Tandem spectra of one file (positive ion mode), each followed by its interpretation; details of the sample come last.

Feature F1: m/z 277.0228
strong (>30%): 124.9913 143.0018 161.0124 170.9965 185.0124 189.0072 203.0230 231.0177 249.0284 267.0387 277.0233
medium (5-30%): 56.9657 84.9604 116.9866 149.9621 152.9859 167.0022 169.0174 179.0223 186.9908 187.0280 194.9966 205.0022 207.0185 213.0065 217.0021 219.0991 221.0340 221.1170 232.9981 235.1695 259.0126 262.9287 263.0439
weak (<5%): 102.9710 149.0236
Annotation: Likely metal adduct ion. Confidence 0.77.

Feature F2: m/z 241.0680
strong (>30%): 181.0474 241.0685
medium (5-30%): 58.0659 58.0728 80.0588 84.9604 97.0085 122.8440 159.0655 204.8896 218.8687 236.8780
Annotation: Neutral losses: C2H4O2 to 181.0474. By mass alone: 159.0655 C7H11O4+.

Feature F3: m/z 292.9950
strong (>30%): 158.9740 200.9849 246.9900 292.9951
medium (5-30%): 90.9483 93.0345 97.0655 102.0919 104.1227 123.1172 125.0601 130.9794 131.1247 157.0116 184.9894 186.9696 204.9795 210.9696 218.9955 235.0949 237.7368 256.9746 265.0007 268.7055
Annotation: Neutral losses: CO to 265.0007, 2 H2O to 256.9746, CH2O2 to 246.9900, C2H2O3 to 218.9955. By mass alone: 125.0601 C7H9O2+.

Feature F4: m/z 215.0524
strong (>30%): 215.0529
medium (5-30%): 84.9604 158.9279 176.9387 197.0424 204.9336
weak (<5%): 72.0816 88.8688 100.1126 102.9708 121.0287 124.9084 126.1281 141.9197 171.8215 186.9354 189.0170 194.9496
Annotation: Neutral losses: H2O to 197.0424.

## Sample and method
Instrument: Q Exactive
Preparation in this study: Chemical standards in a 96-well plate, analysed by LC-MS/MS on a Q Exactive, positive mode (p).
Method: Q Exactive, positive mode, LC-MS/MS
Run type: standard
Study: MSMS-Chooser - GNPS00006
Keywords: GNPS, Chemical Standards, MSMS-Chooser
Repository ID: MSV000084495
